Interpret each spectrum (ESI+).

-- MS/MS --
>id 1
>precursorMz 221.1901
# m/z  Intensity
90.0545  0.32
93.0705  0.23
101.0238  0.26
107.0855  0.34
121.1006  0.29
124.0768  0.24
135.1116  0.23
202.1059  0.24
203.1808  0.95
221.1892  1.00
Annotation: Ion formula C15H25O+; adduct and structure open. It comes off at 43 s.

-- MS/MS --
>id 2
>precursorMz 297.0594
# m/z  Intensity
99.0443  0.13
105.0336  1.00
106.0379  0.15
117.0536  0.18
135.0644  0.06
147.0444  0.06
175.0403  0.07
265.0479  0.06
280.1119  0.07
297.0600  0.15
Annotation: Ion C17H13O3S+, likely [M+H]+ of C17H12O3S; structure open. A better scan would help confirm this. Confidence 0.76. It comes off at 29 s.
Assigned peaks: 99.0443 C5H7O2+ loss of C12H6OS; 105.0336 C7H5O+ loss of C10H8O2S; 147.0444 C9H7O2+ loss of C8H6OS; 297.0600 C17H13O3S+ precursor

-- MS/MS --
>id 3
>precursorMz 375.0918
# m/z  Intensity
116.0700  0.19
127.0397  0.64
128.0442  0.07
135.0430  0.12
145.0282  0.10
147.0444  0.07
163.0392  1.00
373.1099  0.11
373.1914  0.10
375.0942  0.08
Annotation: Best ion formula, uncertain: C15H19O11+. A better scan would help confirm this. Confidence 0.78. It comes off at 46 s.
Assigned peaks: 127.0397 C6H7O3+; 145.0282 C9H5O2+; 147.0444 C9H7O2+; 163.0392 C9H7O3+; 375.0942 C15H19O11+ precursor

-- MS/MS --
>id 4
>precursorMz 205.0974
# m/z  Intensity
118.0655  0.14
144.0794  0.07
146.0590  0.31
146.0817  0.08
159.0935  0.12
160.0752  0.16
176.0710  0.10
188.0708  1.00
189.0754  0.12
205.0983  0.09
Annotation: Ion C11H13N2O2+, likely [M+H]+ of C11H12N2O2; structure open. A better scan would help confirm this. Confidence 0.92. It comes off at 21 s.
Assigned peaks: 118.0655 C8H8N+ loss of C3H5NO2; 160.0752 C10H10NO+ loss of CH3NO; 176.0710 C10H10NO2+ loss of CH3N; 188.0708 C11H10NO2+ loss of NH3; 205.0983 C11H13N2O2+ precursor
Possible structures for C11H12N2O2 [M+H]+ (probability): Tryptophan, NC(Cc1c[nH]c2ccccc12)C(=O)O 32%; 2-(1H-indol-3-ylmethylamino)acetic acid, O=C(O)CNCc1c[nH]c2ccccc12 25%; none of these 43%

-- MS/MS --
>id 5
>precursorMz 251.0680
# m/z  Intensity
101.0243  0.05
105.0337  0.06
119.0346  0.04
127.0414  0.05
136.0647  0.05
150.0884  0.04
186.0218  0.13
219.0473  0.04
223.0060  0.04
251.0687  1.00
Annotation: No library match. Formula: undetermined. By mass alone: 101.0243 C4H5O3+. It comes off at 26 s.

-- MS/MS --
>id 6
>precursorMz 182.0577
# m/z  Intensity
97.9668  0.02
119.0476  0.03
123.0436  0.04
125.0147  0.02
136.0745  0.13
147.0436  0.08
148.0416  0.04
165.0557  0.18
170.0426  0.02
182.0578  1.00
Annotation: Best ion formula, uncertain: C5H13NO4P+. Confidence 0.59. It comes off at 17 s.

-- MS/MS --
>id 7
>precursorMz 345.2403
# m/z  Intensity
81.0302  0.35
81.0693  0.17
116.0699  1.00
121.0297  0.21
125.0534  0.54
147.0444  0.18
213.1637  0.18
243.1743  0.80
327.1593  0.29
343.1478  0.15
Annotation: Best ion formula, uncertain: C20H34NaO3+. A better scan would help confirm this. Some main peaks are unassigned, so the spectrum may be mixed. It comes off at 34 s.

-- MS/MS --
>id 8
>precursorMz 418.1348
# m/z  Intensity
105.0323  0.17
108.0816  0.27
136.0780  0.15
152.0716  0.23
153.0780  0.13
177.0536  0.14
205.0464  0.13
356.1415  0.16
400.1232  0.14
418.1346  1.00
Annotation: Best ion formula, uncertain: C17H24NO11+. A better scan would help confirm this. It comes off at 58 s.

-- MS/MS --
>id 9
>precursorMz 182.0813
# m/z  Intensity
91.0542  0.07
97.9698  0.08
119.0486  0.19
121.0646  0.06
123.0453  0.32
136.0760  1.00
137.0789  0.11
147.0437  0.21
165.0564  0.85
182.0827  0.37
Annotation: [M+H]+ of C9H11NO3, probably Tyrosine, NC(Cc1ccc(O)cc1)C(=O)O. A better scan would help confirm this. Confidence 0.86. It comes off at 26 s.
Assigned peaks: 91.0542 C7H7+ benzyl/tropylium; 119.0486 C8H7O+ loss of CH5NO2; 121.0646 C8H9O+ loss of CH3NO2; 136.0760 C8H10NO+ tyrosine immonium; 147.0437 C9H7O2+ loss of H2O + NH3; 182.0827 C9H12NO3+ precursor
Possible structures for C9H11NO3 [M+H]+ (probability): Tyrosine, NC(Cc1ccc(O)cc1)C(=O)O 86%; none of these 14%

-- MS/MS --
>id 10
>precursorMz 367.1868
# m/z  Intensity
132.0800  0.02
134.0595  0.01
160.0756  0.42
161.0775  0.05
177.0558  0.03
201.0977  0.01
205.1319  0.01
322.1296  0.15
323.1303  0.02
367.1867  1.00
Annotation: Tentatively CN(C)CCc1c[nH]c2ccc(OC3OC(CO)C(O)C(O)C3O)cc12 or a related isomer (C18H26N2O6, [M+H]+). Confidence 0.53. It comes off at 43 s.
Assigned peaks: 132.0800 C9H10N+; 160.0756 C10H10NO+; 322.1296 C16H20NO6+ loss of C2H7N; 367.1867 C18H27N2O6+ precursor
Possible structures for C18H26N2O6 [M+H]+ (probability): CN(C)CCc1c[nH]c2ccc(OC3OC(CO)C(O)C(O)C3O)cc12 53%; CN(C)CCc1c[nH]c2cc(OC3OC(CO)C(O)C(O)C3O)ccc12 18%; none of these 29%

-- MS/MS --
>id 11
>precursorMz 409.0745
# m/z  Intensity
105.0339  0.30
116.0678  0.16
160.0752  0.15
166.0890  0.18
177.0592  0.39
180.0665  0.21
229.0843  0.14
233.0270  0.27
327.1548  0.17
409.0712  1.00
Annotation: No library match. Formula: undetermined. It comes off at 52 s.

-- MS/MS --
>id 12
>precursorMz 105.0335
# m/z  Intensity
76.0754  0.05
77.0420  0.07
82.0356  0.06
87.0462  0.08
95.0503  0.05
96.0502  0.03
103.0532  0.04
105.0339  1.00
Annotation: Best ion formula, uncertain: C7H5O+. It comes off at 49 s.

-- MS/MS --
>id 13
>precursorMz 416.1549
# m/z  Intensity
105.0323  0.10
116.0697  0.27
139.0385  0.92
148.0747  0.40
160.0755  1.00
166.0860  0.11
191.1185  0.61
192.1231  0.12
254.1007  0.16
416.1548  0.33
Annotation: Best ion formula, uncertain: C18H26NO10+. A better scan would help confirm this. Confidence 0.87. It comes off at 45 s.
Assigned peaks: 116.0697 C5H10NO2+; 139.0385 C7H7O3+; 160.0755 C10H10NO+; 166.0860 C9H12NO2+; 416.1548 C18H26NO10+ precursor

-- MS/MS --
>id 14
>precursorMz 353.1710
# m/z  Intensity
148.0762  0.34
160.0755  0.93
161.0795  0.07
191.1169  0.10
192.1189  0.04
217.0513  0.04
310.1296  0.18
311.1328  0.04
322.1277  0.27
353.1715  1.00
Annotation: Tentatively CNCCc1c[nH]c2ccc(OC3OC(CO)C(O)C(O)C3O)cc12 or a related isomer (C17H24N2O6, [M+H]+). Confidence 0.61. It comes off at 38 s.
Assigned peaks: 148.0762 C9H10NO+; 160.0755 C10H10NO+ loss of C7H15NO5; 191.1169 C11H15N2O+ loss of C6H10O5; 310.1296 C15H20NO6+ loss of C2H5N; 322.1277 C16H20NO6+ loss of CH5N; 353.1715 C17H25N2O6+ precursor
Possible structures for C17H24N2O6 [M+H]+ (probability): CNCCc1c[nH]c2ccc(OC3OC(CO)C(O)C(O)C3O)cc12 61%; CNCCc1c[nH]c2cc(OC3OC(CO)C(O)C(O)C3O)ccc12 (in silico) 3%; none of these 36%

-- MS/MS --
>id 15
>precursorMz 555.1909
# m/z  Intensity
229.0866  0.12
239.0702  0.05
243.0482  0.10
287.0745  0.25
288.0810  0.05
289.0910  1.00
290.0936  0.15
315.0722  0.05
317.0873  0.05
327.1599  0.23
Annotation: Best ion formula, uncertain: C20H36NaO16+. A better scan would help confirm this. Confidence 0.74. It comes off at 53 s.
Assigned peaks: 229.0866 C14H13O3+; 239.0702 C15H11O3+; 243.0482 C8H12NaO7+; 287.0745 C10H16NaO8+

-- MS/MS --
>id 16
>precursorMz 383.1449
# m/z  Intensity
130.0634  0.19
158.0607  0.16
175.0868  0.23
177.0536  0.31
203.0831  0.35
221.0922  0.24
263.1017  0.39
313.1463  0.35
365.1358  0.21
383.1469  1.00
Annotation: Ion C17H23N2O8+, likely [M+H]+ of C17H22N2O8; structure open. A better scan would help confirm this. Confidence 0.86. It comes off at 40 s.
Assigned peaks: 158.0607 C10H8NO+; 175.0868 C10H11N2O+; 221.0922 C11H13N2O3+ loss of C6H10O5; 263.1017 C13H15N2O4+ loss of C4H8O4; 365.1358 C17H21N2O7+ loss of H2O; 383.1469 C17H23N2O8+ precursor

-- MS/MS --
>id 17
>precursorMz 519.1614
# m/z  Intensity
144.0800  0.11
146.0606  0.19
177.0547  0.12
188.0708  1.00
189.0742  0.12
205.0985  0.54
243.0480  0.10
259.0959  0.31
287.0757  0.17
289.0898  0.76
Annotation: Best ion formula, uncertain: C24H27N2O11+. Confidence 0.69. It comes off at 70 s.
Assigned peaks: 144.0800 C10H10N+; 146.0606 C9H8NO+; 177.0547 C10H9O3+; 188.0708 C11H10NO2+; 259.0959 C15H15O4+; 287.0757 C12H15O8+

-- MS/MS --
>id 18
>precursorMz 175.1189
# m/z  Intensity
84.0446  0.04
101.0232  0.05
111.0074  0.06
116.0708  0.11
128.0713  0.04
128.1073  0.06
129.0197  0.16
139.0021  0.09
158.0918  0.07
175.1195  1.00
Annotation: Best ion formula, uncertain: C6H15N4O2+. It comes off at 20 s.

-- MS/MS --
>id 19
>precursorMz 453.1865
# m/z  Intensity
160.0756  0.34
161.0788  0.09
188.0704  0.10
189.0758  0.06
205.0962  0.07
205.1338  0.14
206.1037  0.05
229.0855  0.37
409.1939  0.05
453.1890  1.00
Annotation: Ion C21H29N2O9+, likely [M+H]+ of C21H28N2O9; structure open. A better scan would help confirm this. Confidence 0.88. It comes off at 75 s.
Assigned peaks: 160.0756 C10H10NO+; 188.0704 C11H10NO2+; 189.0758 C8H13O5+; 205.0962 C11H13N2O2+; 205.1338 C12H17N2O+; 229.0855 C14H13O3+; 453.1890 C21H29N2O9+ precursor
Possible structures for C21H28N2O9 [M+H]+ (probability): CN(C)CCc1c[nH]c2ccc(OC3OC(COC(=O)CC(=O)O)C(O)C(O)C3O)cc12 (in silico) 10%; CN(C)CCc1c[nH]c2cccc(OC3OC(COC(=O)CC(=O)O)C(O)C(O)C3O)c12 (in silico) 5%; none of these 85%

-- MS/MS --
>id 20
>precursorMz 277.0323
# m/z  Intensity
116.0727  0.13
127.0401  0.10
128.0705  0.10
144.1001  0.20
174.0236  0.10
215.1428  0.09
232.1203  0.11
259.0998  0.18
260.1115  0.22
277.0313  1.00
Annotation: Best ion formula, uncertain: C6H14O10P+. It comes off at 20 s.

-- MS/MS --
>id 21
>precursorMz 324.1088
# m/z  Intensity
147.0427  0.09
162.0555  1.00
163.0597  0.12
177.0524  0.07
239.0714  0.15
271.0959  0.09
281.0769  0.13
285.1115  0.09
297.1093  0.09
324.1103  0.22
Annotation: Ion C15H18NO7+, likely [M+H]+ of C15H17NO7; structure open. A better scan would help confirm this. Confidence 0.73. It comes off at 70 s.
Assigned peaks: 162.0555 C9H8NO2+ loss of C6H10O5; 324.1103 C15H18NO7+ precursor

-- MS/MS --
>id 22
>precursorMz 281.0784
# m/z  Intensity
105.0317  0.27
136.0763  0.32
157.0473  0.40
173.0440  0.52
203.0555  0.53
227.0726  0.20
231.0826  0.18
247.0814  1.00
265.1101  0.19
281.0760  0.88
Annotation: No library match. Formula: undetermined. By mass alone: 136.0763 C8H10NO+. Possible markers: 136.0763 (tyrosine immonium). It comes off at 65 s.

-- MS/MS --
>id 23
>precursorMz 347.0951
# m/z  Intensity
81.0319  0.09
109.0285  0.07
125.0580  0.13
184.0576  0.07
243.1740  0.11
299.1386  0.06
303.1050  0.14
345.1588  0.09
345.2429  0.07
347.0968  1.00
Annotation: Best ion formula, uncertain: C12H20NaO10+. It comes off at 64 s.

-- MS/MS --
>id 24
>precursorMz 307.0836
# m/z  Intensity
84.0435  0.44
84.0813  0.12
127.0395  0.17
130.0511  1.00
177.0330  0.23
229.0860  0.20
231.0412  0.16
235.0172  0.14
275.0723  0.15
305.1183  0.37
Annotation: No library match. Formula: undetermined. By mass alone: 127.0395 C6H7O3+, 84.0813 C5H10N+, 84.0435 C4H6NO+. Possible markers: 84.0435 (glutamate or glutamine fragment). It comes off at 28 s.

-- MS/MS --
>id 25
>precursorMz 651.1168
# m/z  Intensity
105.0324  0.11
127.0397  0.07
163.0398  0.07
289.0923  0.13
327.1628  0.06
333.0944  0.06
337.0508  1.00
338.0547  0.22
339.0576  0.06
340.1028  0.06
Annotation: Best ion formula, uncertain: C26H28NaO18+. A better scan would help confirm this. Confidence 0.82. It comes off at 45 s.
Assigned peaks: 127.0397 C6H7O3+; 163.0398 C9H7O3+; 289.0923 C12H17O8+; 333.0944 C15H18NaO7+

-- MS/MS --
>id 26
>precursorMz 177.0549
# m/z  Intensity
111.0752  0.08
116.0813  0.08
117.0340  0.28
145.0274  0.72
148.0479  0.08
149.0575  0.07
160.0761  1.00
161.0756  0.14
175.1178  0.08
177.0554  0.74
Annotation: Best ion formula, uncertain: C10H9O3+. It comes off at 36 s.

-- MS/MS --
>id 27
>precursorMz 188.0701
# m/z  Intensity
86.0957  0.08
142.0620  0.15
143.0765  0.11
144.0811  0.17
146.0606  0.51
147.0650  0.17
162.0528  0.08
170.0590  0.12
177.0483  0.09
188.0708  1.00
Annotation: Ion formula C11H10NO2+; adduct and structure open. It comes off at 29 s.

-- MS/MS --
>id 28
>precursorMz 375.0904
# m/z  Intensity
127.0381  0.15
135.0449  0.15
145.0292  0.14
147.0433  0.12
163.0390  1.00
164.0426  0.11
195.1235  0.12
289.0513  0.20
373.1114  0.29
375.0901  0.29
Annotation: Ion C13H20NaO11+, likely [M+Na]+ of C13H20O11; structure open. A better scan would help confirm this. Confidence 0.83. It comes off at 70 s.
Assigned peaks: 127.0381 C6H7O3+; 135.0449 C8H7O2+; 145.0292 C9H5O2+; 147.0433 C9H7O2+; 163.0390 C9H7O3+; 375.0901 C13H20NaO11+ precursor
Possible structures for C13H20O11 [M+Na]+ (probability): CC(C)(OC1OC(COC(=O)CC(=O)O)C(O)C(O)C1O)C(=O)O (in silico) 12%; none of these 88%

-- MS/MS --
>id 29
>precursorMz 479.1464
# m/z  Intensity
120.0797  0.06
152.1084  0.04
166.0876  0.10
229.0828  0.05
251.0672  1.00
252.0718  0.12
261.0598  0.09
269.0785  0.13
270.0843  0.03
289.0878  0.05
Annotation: Ion formula C28H24NaO6+; adduct and structure open. A better scan would help confirm this. Confidence 0.95. It comes off at 30 s.
Assigned peaks: 229.0828 C12H14NaO3+; 251.0672 C14H12NaO3+; 269.0785 C14H14NaO4+

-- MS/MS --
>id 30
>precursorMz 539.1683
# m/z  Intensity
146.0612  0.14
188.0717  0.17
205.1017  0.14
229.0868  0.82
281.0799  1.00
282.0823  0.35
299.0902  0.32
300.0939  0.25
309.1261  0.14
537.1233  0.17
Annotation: Best ion formula, uncertain: C30H28NaO8+. Confidence 0.86. It comes off at 55 s.
Assigned peaks: 205.1017 C16H13+; 229.0868 C14H13O3+

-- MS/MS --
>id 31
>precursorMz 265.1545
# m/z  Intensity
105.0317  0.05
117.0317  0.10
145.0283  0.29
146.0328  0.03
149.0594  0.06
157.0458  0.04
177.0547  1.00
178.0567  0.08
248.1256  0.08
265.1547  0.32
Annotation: Tentatively Feruloylputrescine, COc1cc(C=CC(=O)NCCCCN)ccc1O or a related isomer (C14H20N2O3, [M+H]+). A better scan would help confirm this. Confidence 0.69. It comes off at 62 s.
Assigned peaks: 145.0283 C9H5O2+ loss of C5H16N2O; 149.0594 C9H9O2+ loss of C5H12N2O; 177.0547 C10H9O3+ loss of C4H12N2; 265.1547 C14H21N2O3+ precursor
Possible structures for C14H20N2O3 [M+H]+ (probability): Feruloylputrescine, COc1cc(C=CC(=O)NCCCCN)ccc1O 39%; COc1ccc(C=CC(=O)NCCCCN)cc1O 7%; none of these 54%

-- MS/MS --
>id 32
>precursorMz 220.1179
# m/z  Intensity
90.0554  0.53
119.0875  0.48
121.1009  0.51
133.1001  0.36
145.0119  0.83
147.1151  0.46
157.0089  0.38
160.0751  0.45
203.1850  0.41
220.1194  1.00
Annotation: Best ion formula, uncertain: C9H18NO5+. Some main peaks are unassigned, so the spectrum may be mixed. It comes off at 55 s.

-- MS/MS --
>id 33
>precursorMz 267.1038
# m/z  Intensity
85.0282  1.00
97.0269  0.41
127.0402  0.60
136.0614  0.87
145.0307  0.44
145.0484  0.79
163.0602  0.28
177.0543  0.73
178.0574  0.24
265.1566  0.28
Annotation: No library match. Formula: undetermined. By mass alone: 85.0282 C4H5O2+. It comes off at 38 s.

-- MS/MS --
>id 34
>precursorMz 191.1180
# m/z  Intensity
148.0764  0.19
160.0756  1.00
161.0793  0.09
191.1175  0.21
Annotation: [M+H]+ of C11H14N2O, probably N-Methylserotonin, CNCCc1c[nH]c2ccc(O)cc12. Likely class: Indoles and derivatives. Confidence 0.78. It comes off at 50 s.
Assigned peaks: 148.0764 C9H10NO+ loss of C2H5N; 160.0756 C10H10NO+ loss of CH5N; 191.1175 C11H15N2O+ precursor
Possible structures for C11H14N2O [M+H]+ (probability): N-Methylserotonin, CNCCc1c[nH]c2ccc(O)cc12 78%; none of these 22%

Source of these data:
Species: Citrus sinensis
Acquired on: maXis 4G
Preparation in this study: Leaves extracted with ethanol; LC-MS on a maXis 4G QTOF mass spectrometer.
Extract: ethanol
Method: maXis 4G LC-MS
Material: leaf
Project: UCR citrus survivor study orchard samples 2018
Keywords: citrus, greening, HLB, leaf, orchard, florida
